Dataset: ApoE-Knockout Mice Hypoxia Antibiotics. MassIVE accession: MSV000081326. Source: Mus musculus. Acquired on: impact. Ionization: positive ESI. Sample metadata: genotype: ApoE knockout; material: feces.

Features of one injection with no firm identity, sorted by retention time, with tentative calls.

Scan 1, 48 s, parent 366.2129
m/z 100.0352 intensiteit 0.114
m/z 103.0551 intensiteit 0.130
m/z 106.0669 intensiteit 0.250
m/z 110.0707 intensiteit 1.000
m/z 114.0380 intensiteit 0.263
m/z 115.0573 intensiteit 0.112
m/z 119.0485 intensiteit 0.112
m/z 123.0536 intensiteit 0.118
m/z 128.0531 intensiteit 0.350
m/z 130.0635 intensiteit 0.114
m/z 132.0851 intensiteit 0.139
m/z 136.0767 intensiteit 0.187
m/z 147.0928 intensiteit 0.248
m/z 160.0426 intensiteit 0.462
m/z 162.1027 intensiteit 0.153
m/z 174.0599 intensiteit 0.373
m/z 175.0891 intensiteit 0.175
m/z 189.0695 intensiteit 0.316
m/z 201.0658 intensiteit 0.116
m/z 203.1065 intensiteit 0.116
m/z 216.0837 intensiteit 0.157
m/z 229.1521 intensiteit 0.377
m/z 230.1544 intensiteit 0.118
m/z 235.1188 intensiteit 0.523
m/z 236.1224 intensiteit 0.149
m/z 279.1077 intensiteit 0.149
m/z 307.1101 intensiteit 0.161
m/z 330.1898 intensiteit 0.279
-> Composition C17H28N5O4+; not identified further. A better scan would help confirm this.

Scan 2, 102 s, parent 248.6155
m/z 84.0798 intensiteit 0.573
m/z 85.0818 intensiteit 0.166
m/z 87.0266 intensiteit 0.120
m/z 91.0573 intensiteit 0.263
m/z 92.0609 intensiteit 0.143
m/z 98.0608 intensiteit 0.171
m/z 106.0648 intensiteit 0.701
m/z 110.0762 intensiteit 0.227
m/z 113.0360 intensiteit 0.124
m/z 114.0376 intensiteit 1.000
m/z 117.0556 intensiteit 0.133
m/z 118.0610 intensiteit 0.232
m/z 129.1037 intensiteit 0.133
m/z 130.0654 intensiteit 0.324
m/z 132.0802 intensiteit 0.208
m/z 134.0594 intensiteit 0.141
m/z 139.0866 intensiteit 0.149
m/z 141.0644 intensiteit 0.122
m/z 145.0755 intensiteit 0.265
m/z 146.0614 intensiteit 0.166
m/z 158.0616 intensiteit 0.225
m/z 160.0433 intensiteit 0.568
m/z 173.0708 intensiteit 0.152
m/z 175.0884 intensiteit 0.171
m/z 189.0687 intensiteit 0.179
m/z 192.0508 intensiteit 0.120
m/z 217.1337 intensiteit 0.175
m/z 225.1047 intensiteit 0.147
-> Formula: undetermined. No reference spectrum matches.

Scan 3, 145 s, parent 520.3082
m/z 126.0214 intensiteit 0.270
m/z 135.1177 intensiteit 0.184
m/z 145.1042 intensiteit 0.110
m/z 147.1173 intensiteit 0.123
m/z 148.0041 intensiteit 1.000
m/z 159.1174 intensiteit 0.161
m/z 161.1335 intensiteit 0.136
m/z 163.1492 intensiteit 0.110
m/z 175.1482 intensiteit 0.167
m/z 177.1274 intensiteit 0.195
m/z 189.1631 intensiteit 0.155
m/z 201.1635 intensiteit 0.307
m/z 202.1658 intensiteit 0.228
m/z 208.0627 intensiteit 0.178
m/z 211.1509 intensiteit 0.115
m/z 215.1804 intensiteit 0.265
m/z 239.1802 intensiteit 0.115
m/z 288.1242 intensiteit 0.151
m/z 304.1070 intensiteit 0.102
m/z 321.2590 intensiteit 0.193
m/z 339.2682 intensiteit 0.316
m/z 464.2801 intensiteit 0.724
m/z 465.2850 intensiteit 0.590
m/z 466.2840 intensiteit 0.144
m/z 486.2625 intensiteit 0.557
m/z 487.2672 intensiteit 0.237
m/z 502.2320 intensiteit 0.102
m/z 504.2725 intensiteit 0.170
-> Low-mass fragments fit 163.1492 C12H19+, 161.1335 C12H17+, 159.1174 C12H15+, 147.1173 C11H15+, 135.1177 C10H15+. Formula: undetermined. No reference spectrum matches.

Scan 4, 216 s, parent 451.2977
m/z 82.0780 intensiteit 0.106
m/z 91.0423 intensiteit 0.080
m/z 95.0859 intensiteit 0.136 C7H11+
m/z 97.1072 intensiteit 0.095
m/z 98.9850 intensiteit 0.084
m/z 107.0864 intensiteit 0.131 C8H11+
m/z 109.1011 intensiteit 0.188 C8H13+
m/z 116.0154 intensiteit 0.170
m/z 123.1183 intensiteit 0.188
m/z 125.0039 intensiteit 0.080
m/z 135.1142 intensiteit 0.088
m/z 137.1307 intensiteit 0.142
m/z 142.0261 intensiteit 0.078
m/z 144.0116 intensiteit 0.149 C5H6NO2S+
m/z 147.1176 intensiteit 0.123 C11H15+
m/z 148.1241 intensiteit 0.082
m/z 149.0976 intensiteit 0.091
m/z 155.0096 intensiteit 0.136
m/z 162.0219 intensiteit 0.504 C5H8NO3S+
m/z 163.0282 intensiteit 0.119
m/z 179.0287 intensiteit 0.073 C8H7N2OS+
m/z 179.0507 intensiteit 0.159
m/z 189.0865 intensiteit 0.075
m/z 205.1994 intensiteit 0.121
m/z 239.2361 intensiteit 0.095
m/z 268.1174 intensiteit 0.084
m/z 282.2757 intensiteit 0.312
m/z 313.2739 intensiteit 1.000 C19H37O3+
-> Ion formula probably C25H43N2O3S+.
Candidates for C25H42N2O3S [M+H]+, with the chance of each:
S-[(2E,6E,10E)-geranylgeranyl]-cysteinylglycine, CC(C)=CCCC(C)=CCCC(C)=CCCC(C)=CCSCC(N)C(=O)NCC(=O)O (0.15)
other (0.85)

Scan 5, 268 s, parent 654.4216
m/z 87.1014 intensiteit 0.036
m/z 95.0821 intensiteit 0.046
m/z 125.0128 intensiteit 0.036
m/z 135.0895 intensiteit 0.039
m/z 137.0974 intensiteit 0.051 C9H13O+
m/z 141.0188 intensiteit 0.056 C6H5O4+
m/z 153.0940 intensiteit 0.030
m/z 165.0917 intensiteit 1.000 C10H13O2+
m/z 166.0936 intensiteit 0.135
m/z 168.1863 intensiteit 0.028
m/z 181.1618 intensiteit 0.029
m/z 184.0703 intensiteit 0.132
m/z 185.0823 intensiteit 0.050
m/z 189.1156 intensiteit 0.029
m/z 213.1161 intensiteit 0.031
m/z 218.1532 intensiteit 0.036
m/z 254.2765 intensiteit 0.030
m/z 272.7939 intensiteit 0.028
m/z 284.0106 intensiteit 0.033
m/z 292.2820 intensiteit 0.029
m/z 310.2814 intensiteit 0.036
m/z 323.0198 intensiteit 0.030
m/z 443.3509 intensiteit 0.063 C29H47O3+
m/z 444.3493 intensiteit 0.030
m/z 483.3415 intensiteit 0.032
m/z 487.2722 intensiteit 0.038
m/z 488.2881 intensiteit 0.036
m/z 651.4345 intensiteit 0.058
-> Ion formula probably C35H60NO10+. Likely class: Prenol lipids.

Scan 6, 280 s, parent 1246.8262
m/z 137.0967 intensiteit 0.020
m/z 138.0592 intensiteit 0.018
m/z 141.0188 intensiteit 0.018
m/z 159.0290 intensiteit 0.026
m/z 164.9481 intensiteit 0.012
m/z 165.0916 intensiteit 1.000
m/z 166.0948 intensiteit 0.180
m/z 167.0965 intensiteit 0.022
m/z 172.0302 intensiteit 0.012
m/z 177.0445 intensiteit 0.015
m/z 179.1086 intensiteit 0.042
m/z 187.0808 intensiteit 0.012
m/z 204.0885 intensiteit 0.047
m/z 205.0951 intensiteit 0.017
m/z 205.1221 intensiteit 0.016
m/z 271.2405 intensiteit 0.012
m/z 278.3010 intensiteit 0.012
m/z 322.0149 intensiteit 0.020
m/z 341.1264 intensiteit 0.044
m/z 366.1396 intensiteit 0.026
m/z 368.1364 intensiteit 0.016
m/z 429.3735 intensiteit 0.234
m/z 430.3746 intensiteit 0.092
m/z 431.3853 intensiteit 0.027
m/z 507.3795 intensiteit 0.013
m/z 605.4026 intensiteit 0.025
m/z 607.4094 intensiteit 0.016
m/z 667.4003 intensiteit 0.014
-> Ion formula probably C70H117O18+. The selected precursor is its M+1 isotope peak.

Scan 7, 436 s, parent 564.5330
m/z 82.0636 intensiteit 0.044
m/z 94.0577 intensiteit 0.043
m/z 116.0547 intensiteit 0.040
m/z 218.2223 intensiteit 0.044
m/z 221.2746 intensiteit 0.044
m/z 247.2348 intensiteit 0.033
m/z 252.2668 intensiteit 0.117
m/z 252.7384 intensiteit 0.039
m/z 264.2695 intensiteit 1.000 C18H34N+
m/z 264.3148 intensiteit 0.048
m/z 265.2697 intensiteit 0.080
m/z 266.2766 intensiteit 0.028
m/z 280.2712 intensiteit 0.034
m/z 281.3057 intensiteit 0.057
m/z 282.2749 intensiteit 0.297
m/z 283.2528 intensiteit 0.038
m/z 283.2817 intensiteit 0.049
m/z 292.2870 intensiteit 0.048
m/z 296.1179 intensiteit 0.039
m/z 299.3055 intensiteit 0.047
m/z 300.2887 intensiteit 0.038
m/z 310.3115 intensiteit 0.101 C20H40NO+
m/z 311.3078 intensiteit 0.045
m/z 312.3194 intensiteit 0.034
m/z 327.3390 intensiteit 0.051
m/z 328.3278 intensiteit 0.036
m/z 561.5337 intensiteit 0.038
m/z 564.5293 intensiteit 0.033
-> C36H70NO3+; most likely C36H69NO3 as [M+H]+. No structure assigned. A better scan would help confirm this.

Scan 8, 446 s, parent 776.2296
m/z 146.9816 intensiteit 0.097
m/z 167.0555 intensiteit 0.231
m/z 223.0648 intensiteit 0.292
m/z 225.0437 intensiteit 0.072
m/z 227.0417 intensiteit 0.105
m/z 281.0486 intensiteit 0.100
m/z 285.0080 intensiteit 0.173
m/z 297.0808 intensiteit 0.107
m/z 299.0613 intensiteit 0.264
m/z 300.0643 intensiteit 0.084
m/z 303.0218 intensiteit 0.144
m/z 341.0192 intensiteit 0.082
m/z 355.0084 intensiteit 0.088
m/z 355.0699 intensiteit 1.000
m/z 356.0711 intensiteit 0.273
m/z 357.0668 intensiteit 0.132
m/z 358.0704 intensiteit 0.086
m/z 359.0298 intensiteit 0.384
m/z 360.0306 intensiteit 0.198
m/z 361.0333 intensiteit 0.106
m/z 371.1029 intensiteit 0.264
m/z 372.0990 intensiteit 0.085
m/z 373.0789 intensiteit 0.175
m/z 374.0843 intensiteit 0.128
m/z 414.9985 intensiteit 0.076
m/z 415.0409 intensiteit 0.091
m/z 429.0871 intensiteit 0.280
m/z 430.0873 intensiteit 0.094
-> Reads as siloxane background ion.

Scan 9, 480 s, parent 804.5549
m/z 102.0380 intensiteit 0.082
m/z 107.0383 intensiteit 0.069
m/z 117.0913 intensiteit 0.086 C6H13O2+
m/z 137.1456 intensiteit 0.071
m/z 139.0975 intensiteit 0.069
m/z 139.1139 intensiteit 0.080
m/z 144.1112 intensiteit 0.071
m/z 146.9836 intensiteit 0.642 C4H4O4P+
m/z 161.0936 intensiteit 0.076
m/z 164.9942 intensiteit 0.130 C4H6O5P+
m/z 168.9206 intensiteit 0.078
m/z 184.0737 intensiteit 1.000 C5H15NO4P+
m/z 237.2312 intensiteit 0.076
m/z 239.2352 intensiteit 0.153
m/z 313.2728 intensiteit 0.099 C19H37O3+
m/z 513.0018 intensiteit 0.078
m/z 599.4482 intensiteit 0.112 C37H62NO3P+•
m/z 599.5005 intensiteit 0.084
m/z 601.5169 intensiteit 0.093
m/z 621.4796 intensiteit 0.529
m/z 622.4791 intensiteit 0.071
m/z 623.4942 intensiteit 0.151
m/z 624.5046 intensiteit 0.093
m/z 641.7352 intensiteit 0.097
m/z 745.4776 intensiteit 0.197
m/z 746.4654 intensiteit 0.192
m/z 747.4911 intensiteit 0.179
m/z 749.5146 intensiteit 0.099 C43H74O8P+ (C3H5N lost)
-> Probably PC 38:7, C46H78NO8P, as [M+H]+.
